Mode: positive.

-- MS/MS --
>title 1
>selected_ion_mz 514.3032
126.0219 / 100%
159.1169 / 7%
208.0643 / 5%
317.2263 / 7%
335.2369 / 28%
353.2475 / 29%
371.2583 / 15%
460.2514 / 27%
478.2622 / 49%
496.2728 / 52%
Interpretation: Ion C26H45N2O6S+, likely [M+NH4]+ of C26H41NO6S; structure open. Class: Steroids and steroid derivatives. The selected precursor is its M+1 isotope peak. The spectrum may be mixed. Observed at 96 s. Energy setting: 30.

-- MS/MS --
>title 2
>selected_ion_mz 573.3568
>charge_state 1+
74.0963 / 11% = C4H12N+
95.0856 / 9% = C7H11+
126.0219 / 16% = C2H8NO3S+
151.0755 / 11% = C9H11O2+
184.0723 / 9%
208.9262 / 10%
253.1952 / 10% = C19H25+
377.2838 / 12%
502.2984 / 77% = C29H44NO4S+ (loss of H9NO3)
520.3085 / 100% = C29H46NO5S+ (loss of 2 H2O + NH3)
Interpretation: Ion C29H53N2O7S+, likely [M+NH4]+ of C29H49NO7S; structure open. Class: Steroids and steroid derivatives. Observed at 97 s. Energy setting: 30.
Possible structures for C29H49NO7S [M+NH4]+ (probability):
CC(=CCCC(C)C1CCC2C3C(O)CC4CC(O)CCC4(C)C3CC(O)C12C)C(=O)NCCS(=O)(=O)O (in silico), p=0.15
none of these, p=0.85

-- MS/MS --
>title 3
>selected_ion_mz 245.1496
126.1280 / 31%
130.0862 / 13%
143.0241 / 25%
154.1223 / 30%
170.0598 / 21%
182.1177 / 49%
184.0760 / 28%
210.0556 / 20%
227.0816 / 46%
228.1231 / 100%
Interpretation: Mass differences fit NH3 to 228.1231. By mass alone: 154.1223 C9H16NO+, 130.0862 C6H12NO2+, 126.1280 C8H16N+. Observed at 98 s. Energy setting: 30.

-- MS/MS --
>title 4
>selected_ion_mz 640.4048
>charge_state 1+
151.0756 / 100% = C9H11O2+
165.0914 / 20% = C10H13O2+
175.0756 / 32% = C11H11O2+
191.1067 / 58% = C12H15O2+
205.1221 / 17% = C13H17O2+
217.0860 / 17% = C13H13O3+
247.0964 / 11% = C14H15O4+
291.0865 / 24% = C15H15O6+
429.3364 / 96% = C28H45O3+
512.3519 / 10%
Interpretation: Best ion formula, uncertain: C34H58NO10+. Observed at 108 s. Energy setting: 30.
Possible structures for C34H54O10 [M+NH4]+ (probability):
Cc1c(OC2OC(C(=O)O)C(O)C(O)C2O)cc2c(c1C)OC(C)(CCCC(C)CCCC(C)CCCC(C)C(=O)O)CC2 (in silico), p=0.07
Cc1c(O)cc2c(c1C)OC(C)(CCCC(C)CCCC(C)CCCC(C)C(=O)OC1OC(C(=O)O)C(O)C(O)C1O)CC2 (in silico), p=0.03
none of these, p=0.90

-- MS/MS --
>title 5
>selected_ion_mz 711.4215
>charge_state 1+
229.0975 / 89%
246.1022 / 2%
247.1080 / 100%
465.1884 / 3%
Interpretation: Ranked ion formulas (unconfirmed): C40H59N2O9+ (score 0.38, explains 89%). Observed at 112 s. Energy setting: 30.

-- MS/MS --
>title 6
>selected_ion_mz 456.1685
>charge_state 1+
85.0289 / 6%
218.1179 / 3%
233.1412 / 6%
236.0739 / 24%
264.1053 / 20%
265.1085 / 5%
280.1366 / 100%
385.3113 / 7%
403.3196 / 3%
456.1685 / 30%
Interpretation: Mass differences fit C6H8O6 to 280.1366. Ranked ion formulas (unconfirmed): C21H30NO8S+ (score 0.76, explains 79%). Under C21H30NO8S+: peaks explained: 280.1366 C15H22NO2S+, 264.1053 C14H18NO2S+, 236.0739 C12H14NO2S+, 85.0289 C4H5O2+. Observed at 121 s. Energy setting: 30.

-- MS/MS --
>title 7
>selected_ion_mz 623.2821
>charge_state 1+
136.0759 / 83% = C8H10NO+
146.0601 / 89% = C9H8NO+
159.0918 / 29% = C10H11N2+
188.0707 / 100% = C11H10NO2+
205.0973 / 68% = C11H13N2O2+
273.1232 / 77% = C15H17N2O3+
301.1178 / 30% = C16H17N2O4+
306.1451 / 23% = C15H20N3O4+
318.1439 / 23% = C14H18N6O3+•
588.2465 / 36% = C31H34N5O7+ (loss of H2O + NH3)
Interpretation: Best ion formula, uncertain: C31H39N6O8+. Observed at 123 s. Energy setting: 30.

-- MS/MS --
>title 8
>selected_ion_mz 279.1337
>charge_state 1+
84.0813 / 3%
86.0604 / 17% = C4H8NO+
95.0858 / 4%
114.0550 / 16% = C5H8NO2+
120.0808 / 100% = C8H10N+
134.0962 / 4% = C9H12N+
149.0234 / 5% = C8H5O3+
166.0864 / 99% = C9H12NO2+
192.1022 / 20% = C11H14NO2+ (loss of C3H5NO2)
279.1318 / 5% = precursor
Interpretation: [M+H]+ of C14H18N2O4; probably 2-(2-acetamidopropanoylamino)-3-phenylpropanoic acid, CC(=O)NC(C)C(=O)NC(Cc1ccccc1)C(=O)O or a near isomer. Class: Carboxylic acids and derivatives. Observed at 126 s. Energy setting: 30.
Possible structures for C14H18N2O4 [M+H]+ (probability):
2-(2-acetamidopropanoylamino)-3-phenylpropanoic acid, CC(=O)NC(C)C(=O)NC(Cc1ccccc1)C(=O)O, p=0.73
none of these, p=0.27

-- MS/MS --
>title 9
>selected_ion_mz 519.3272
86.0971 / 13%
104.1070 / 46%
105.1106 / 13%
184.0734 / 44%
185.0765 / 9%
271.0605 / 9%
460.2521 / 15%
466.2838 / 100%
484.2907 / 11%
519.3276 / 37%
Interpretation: Mass differences fit H2O + NH3 to 484.2907. By mass alone: 104.1070 C5H14NO+. Possible markers: 104.1070 (choline). Observed at 130 s. Energy setting: 30.

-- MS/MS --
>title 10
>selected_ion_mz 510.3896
60.0810 / 7% = C3H10N+
86.0969 / 20% = C5H12N+
104.1071 / 100% = C5H14NO+
124.9999 / 9% = C2H6O4P+
184.0735 / 94% = C5H15NO4P+
327.2896 / 2%
492.3450 / 13%
Interpretation: Likely the lipid LPC O-18:0 (C26H56NO6P, [M+H]+). The spectrum may be mixed. Observed at 134 s. Energy setting: 30.

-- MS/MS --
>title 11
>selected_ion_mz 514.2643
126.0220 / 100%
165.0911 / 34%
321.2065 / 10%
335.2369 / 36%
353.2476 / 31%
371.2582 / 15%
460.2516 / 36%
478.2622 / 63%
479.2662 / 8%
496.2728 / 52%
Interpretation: By mass alone: 165.0911 C10H13O2+. The spectrum may be mixed. Observed at 134 s. Energy setting: 30.

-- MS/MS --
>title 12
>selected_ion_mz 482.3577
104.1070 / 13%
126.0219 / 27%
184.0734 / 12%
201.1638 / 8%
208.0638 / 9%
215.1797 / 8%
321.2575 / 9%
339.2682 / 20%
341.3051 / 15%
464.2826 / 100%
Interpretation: By mass alone: 104.1070 C5H14NO+. The spectrum may be mixed. Observed at 135 s. Energy setting: 30.

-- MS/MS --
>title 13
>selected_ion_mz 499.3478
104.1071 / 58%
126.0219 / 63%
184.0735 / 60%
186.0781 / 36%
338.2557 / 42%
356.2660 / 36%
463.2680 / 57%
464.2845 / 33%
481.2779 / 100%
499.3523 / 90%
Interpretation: By mass alone: 104.1071 C5H14NO+. Possible markers: 104.1071 (choline). The spectrum may be mixed. Observed at 135 s. Energy setting: 30.

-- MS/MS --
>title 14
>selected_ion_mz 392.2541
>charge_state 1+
70.0286 / 3%
86.0969 / 67% = C5H12N+
120.0809 / 100% = C8H10N+
149.0234 / 4%
150.0270 / 3%
233.1650 / 93% = C14H21N2O+
245.1861 / 10% = C12H25N2O3+
261.0868 / 8%
261.1598 / 50% = C15H21N2O2+
392.2545 / 4% = precursor
Interpretation: [M+H]+ of C21H33N3O4; a weak lead is Phe-Leu-Ile, CCC(C)C(NC(=O)C(CC(C)C)NC(=O)C(N)Cc1ccccc1)C(=O)O or something close to it. Class: Polypeptides. Observed at 136 s. Energy setting: 30.

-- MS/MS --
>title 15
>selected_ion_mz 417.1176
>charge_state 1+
85.0290 / 3%
255.0652 / 100% = C15H11O4+
381.3139 / 2%
399.3246 / 3%
417.1153 / 3% = precursor
Interpretation: Ion C21H21O9+, likely [M+H]+ of C21H20O9; structure open. Observed at 136 s. Energy setting: 30.
Possible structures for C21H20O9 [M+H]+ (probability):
Daidzin, O=c1c(-c2ccc(O)cc2)coc2cc(OC3OC(CO)C(O)C(O)C3O)ccc12, p=0.33
none of these, p=0.67

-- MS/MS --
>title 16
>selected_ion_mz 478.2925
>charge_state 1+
86.0969 / 24% = C5H12N+
126.0220 / 74%
159.1169 / 15% = C12H15+
208.0640 / 20%
229.1588 / 22% = C16H21O+
306.2792 / 86% = C20H36NO+
317.2265 / 25%
335.2369 / 100%
353.2474 / 72%
460.2513 / 71%
Interpretation: Best ion formula, uncertain: C23H45NO7P+. This spectrum alone may not be enough to confirm it. Observed at 137 s. Energy setting: 30.

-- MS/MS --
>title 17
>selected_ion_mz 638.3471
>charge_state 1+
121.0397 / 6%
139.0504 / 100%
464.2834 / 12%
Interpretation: Ranked ion formulas (unconfirmed): C33H45FN7O5+ (score 0.90, explains 100%). Top candidate: [M+H]+ of C33H44FN7O5. Under C33H45FN7O5+: main product ions: 464.2834 C27H35FN5O+, 139.0504 C6H7N2O2+, 121.0397 C6H5N2O+. Observed at 143 s. Energy setting: 30.

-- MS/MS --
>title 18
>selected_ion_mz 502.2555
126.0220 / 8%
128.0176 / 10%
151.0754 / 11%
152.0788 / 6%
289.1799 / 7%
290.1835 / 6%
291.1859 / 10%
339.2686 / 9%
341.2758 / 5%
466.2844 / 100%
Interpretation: Best ion formula, uncertain: C24H38NO10+. The selected precursor is its M+2 isotope peak. The spectrum may be mixed. Observed at 144 s. Energy setting: 30.

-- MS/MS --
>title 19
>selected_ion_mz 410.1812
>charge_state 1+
73.0283 / 3%
85.0290 / 5% = C4H5O2+
189.1276 / 4% = C13H17O+
190.0862 / 4% = C11H12NO2+
217.1225 / 8% = C14H17O2+
218.1177 / 22% = C13H16NO2+
219.1223 / 5%
234.1490 / 100% = C14H20NO2+
395.1525 / 4%
410.1812 / 72% = precursor
Interpretation: Ion C20H28NO8+, likely [M+H]+ of C20H27NO8; structure open. Observed at 144 s. Energy setting: 30.

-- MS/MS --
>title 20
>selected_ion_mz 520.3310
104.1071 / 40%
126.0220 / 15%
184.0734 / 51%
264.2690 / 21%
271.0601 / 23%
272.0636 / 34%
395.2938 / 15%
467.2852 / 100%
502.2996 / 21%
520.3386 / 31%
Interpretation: By mass alone: 104.1071 C5H14NO+. Possible markers: 104.1071 (choline). The spectrum may be mixed. Observed at 145 s. Energy setting: 30.

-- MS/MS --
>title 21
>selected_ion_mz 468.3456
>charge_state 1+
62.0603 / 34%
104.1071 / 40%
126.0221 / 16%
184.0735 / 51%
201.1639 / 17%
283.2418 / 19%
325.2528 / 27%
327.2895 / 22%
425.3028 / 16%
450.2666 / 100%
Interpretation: By mass alone: 104.1071 C5H14NO+, 62.0603 C2H8NO+. Possible markers: 104.1071 (choline). The spectrum may be mixed. Observed at 147 s. Energy setting: 30.

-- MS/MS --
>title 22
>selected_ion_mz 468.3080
62.0603 / 30% = C2H8NO+
104.1071 / 37% = C5H14NO+
126.0219 / 18%
184.0735 / 45% = C5H15NO4P+
201.1642 / 17% = C15H21+
283.2421 / 18% = C21H31+
325.2533 / 27%
327.2888 / 17% = C20H39O3+
450.2666 / 100%
468.3032 / 32%
Interpretation: Composition C22H47NO7P+; not identified further. Class: Glycerophospholipids. This scan alone may not settle the call. The spectrum may be mixed. Observed at 147 s. Energy setting: 30.

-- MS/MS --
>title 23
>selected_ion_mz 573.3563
74.0964 / 21% = C4H12N+
126.0223 / 27% = C2H8NO3S+
159.1178 / 13% = C12H15+
253.1956 / 13% = C19H25+
377.2846 / 21%
395.2949 / 13%
397.3097 / 17% = C27H41O2+
502.2991 / 76% = C29H44NO4S+ (loss of H9NO3)
519.2969 / 15%
520.3097 / 100% = C29H46NO5S+ (loss of 2 H2O + NH3)
Interpretation: Best ion formula, uncertain: C29H53N2O7S+. Class: Steroids and steroid derivatives. Observed at 147 s. Energy setting: 30.

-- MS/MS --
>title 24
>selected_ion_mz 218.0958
114.0662 / 100% = C4H8N3O+
152.0821 / 3%
200.0857 / 5% = C8H14N3OS+ (loss of H2O)
218.0961 / 17% = precursor
Interpretation: Best ion formula, uncertain: C8H16N3O2S+. Observed at 150 s. Energy setting: 30.

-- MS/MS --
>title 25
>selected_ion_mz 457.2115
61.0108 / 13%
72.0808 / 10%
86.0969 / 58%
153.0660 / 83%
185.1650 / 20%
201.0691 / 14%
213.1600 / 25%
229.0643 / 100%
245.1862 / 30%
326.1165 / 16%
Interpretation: By mass alone: 153.0660 C7H9N2O2+, 86.0969 C5H12N+, 72.0808 C4H10N+. Possible markers: 86.0969 (leucine or isoleucine immonium). Ranked ion formulas (unconfirmed): C20H33N4O6S+ (score 0.32, explains 92%). Observed at 154 s. Energy setting: 30.

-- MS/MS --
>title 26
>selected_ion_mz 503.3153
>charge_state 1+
126.0219 / 9% = C2H8NO3S+
161.1324 / 4%
175.1483 / 4%
201.1639 / 9% = C15H21+
283.2418 / 12%
307.2419 / 7%
325.2525 / 13% = C23H33O+
450.2673 / 100% = C25H40NO4S+ (loss of 2 H2O + NH3)
467.2848 / 4%
468.2783 / 13% = C25H42NO5S+ (loss of H2O + NH3)
Interpretation: Tentatively CC(CC(=O)NCCS(=O)(=O)O)C1CCC2C3C(O)CC4CC(O)CCC4(C)C3CCC12C (C25H43NO6S, [M+NH4]+). Observed at 155 s. Energy setting: 30.
Possible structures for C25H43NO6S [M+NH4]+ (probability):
CC(CC(=O)NCCS(=O)(=O)O)C1CCC2C3C(O)CC4CC(O)CCC4(C)C3CCC12C, p=0.60
CC(CC(=O)NCCS(=O)(=O)O)C1CCC2C1C(C)CC1C2C(O)CC2CC(O)CCC21C, p=0.08
none of these, p=0.32

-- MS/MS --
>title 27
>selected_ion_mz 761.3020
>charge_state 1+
86.0969 / 3%
184.0735 / 29% = C9H12O4+•
185.0770 / 4%
271.1447 / 3%
299.1391 / 100% = C17H19N2O3+
475.1714 / 32% = C23H27N2O9+
Interpretation: [M+H]+ of C39H44N4O12; a weak lead is C=CC1=C(C)C(=Cc2[nH]c(Cc3[nH]c(C=C4NC(=O)C(C)=C4C=C)c(C)c3CCC(=O)O)c(CCC(=O)OC3C(O)OC(C(=O)O)C(O)C3O)c2C)NC1=O or something close to it. Class: Tetrapyrroles and derivatives. Observed at 157 s. Energy setting: 30.
Possible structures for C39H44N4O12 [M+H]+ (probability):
Bilirubin glucuronide, C=CC1=C(C)C(=Cc2[nH]c(Cc3[nH]c(C=C4NC(=O)C(C)=C4C=C)c(C)c3CCC(=O)O)c(CCC(=O)OC3OC(C(=O)O)C(O)C(O)C3O)c2C)NC1=O, p=0.16
mono(glucosyluronic acid)bilirubin, C=CC1=C(C)C(=Cc2[nH]c(Cc3[nH]c(C=C4NC(=O)C(C)=C4C=C)c(C)c3CCC(=O)OC3OC(C(=O)O)C(O)C(O)C3O)c(CCC(=O)O)c2C)NC1=O, p=0.15
C=CC1=C(C)C(=Cc2[nH]c(Cc3[nH]c(C=C4NC(=O)C(C)=C4C=C)c(C)c3CCC(=O)O)c(CCC(=O)OC3C(O)OC(C(=O)O)C(O)C3O)c2C)NC1=O, p=0.05
none of these, p=0.64

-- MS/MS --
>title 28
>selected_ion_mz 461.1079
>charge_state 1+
126.0221 / 5%
208.0633 / 2%
285.0758 / 100% = C16H13O5+
318.2303 / 3%
335.2372 / 2%
336.2407 / 14%
461.1048 / 3% = precursor
Interpretation: Best ion formula, uncertain: C22H21O11+. Observed at 157 s. Energy setting: 30.

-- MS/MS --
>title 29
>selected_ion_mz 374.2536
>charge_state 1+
60.0811 / 5% = C3H10N+
85.0289 / 8% = C4H5O2+
86.0968 / 9% = C5H12N+
116.0705 / 9% = C5H10NO2+
135.1168 / 17% = C10H15+
153.1277 / 6% = C10H17O+
215.1389 / 24%
243.1341 / 7%
297.1699 / 7% = C16H25O5+ (loss of C3H11NO)
374.2534 / 100% = precursor
Interpretation: Best ion formula, uncertain: C19H36NO6+. This spectrum alone may not be enough to confirm it. Observed at 160 s. Energy setting: 30.

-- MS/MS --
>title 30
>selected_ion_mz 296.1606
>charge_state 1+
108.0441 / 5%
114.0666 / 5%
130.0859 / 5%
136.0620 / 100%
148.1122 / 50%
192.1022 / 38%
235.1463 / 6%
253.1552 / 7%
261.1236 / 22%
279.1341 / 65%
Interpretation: Mass differences fit NH3 to 279.1341, H2O + NH3 to 261.1236. By mass alone: 148.1122 C10H14N+, 136.0620 C5H6N5+. Possible markers: 136.0620 (protonated adenine). Observed at 164 s. Energy setting: 30.

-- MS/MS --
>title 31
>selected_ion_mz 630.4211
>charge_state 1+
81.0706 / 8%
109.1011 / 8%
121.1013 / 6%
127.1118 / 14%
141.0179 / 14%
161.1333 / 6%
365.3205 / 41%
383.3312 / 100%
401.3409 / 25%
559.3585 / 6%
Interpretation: Ion C33H60NO10+, likely [M+NH4]+ of C33H56O10; structure open. Much of the strong signal is not assigned to this ion. Observed at 166 s. Energy setting: 30.

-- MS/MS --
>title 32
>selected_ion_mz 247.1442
85.0288 / 49% = C4H5O2+
86.0970 / 90% = C5H12N+
112.1120 / 100% = C7H14N+
119.0490 / 70% = C8H7O+
129.1387 / 90%
146.0364 / 71% = C9H6O2+•
155.1181 / 85% = C8H15N2O+ (loss of C6H4O)
210.1025 / 68%
229.0975 / 72%
247.1441 / 79% = precursor
Interpretation: Best ion formula, uncertain: C14H19N2O2+. Observed at 171 s. Energy setting: 30.

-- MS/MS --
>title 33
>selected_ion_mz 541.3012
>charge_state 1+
72.0808 / 37% = C4H10N+
86.0970 / 16% = C5H12N+
120.0808 / 64% = C8H10N+
136.0759 / 100% = C8H10NO+
208.1287 / 10% = C7H18N3O4+
219.1494 / 38% = C13H19N2O+
247.1441 / 45% = C14H19N2O2+
283.1432 / 7%
295.1653 / 99% = C15H23N2O4+
410.2081 / 13% = C23H28N3O4+
Interpretation: Ion C29H41N4O6+, likely [M+H]+ of C29H40N4O6; structure open. Observed at 172 s. Energy setting: 30.
Possible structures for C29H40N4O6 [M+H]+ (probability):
CCC(C)C(NC(=O)C(Cc1ccc(O)cc1)NC(=O)C(Cc1ccccc1)NC(=O)C(N)C(C)C)C(=O)O (in silico), p=0.12
none of these, p=0.88

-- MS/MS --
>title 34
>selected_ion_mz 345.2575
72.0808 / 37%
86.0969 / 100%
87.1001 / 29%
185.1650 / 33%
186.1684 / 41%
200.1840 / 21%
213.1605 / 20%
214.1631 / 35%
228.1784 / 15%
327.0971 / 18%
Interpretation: [M+H]+ of C17H33N3O4; a weak lead is Val-Leu-Ile, CCC(C)C(NC(=O)C(CC(C)C)NC(=O)C(N)C(C)C)C(=O)O or something close to it. Class: Polypeptides. The selected precursor is its M+1 isotope peak. Observed at 174 s. Energy setting: 30.

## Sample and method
Acquired on: Thermo Q Exactive HF hybrid Orbitrap
Preparation in this study: Intestinal content lysed in acetonitrile/methanol/ammonium bicarbonate, protein precipitated with methanol, MTBE liquid-liquid extraction, hydrophilic phase analysed by HILIC ( XBridge BEH Amide) on Q Exactive HF, positive mode.
Run type: pooled QC
Sample: material: Feces; chromatography: HILIC; XBridge BEH Amide (100 x 2.1mm,2.5um)
Data set: Short-term alterations in dietary amino acids override host genetic susceptibility and reveal mechanisms of Salmonella Typhimurium small intestine colonization
Repository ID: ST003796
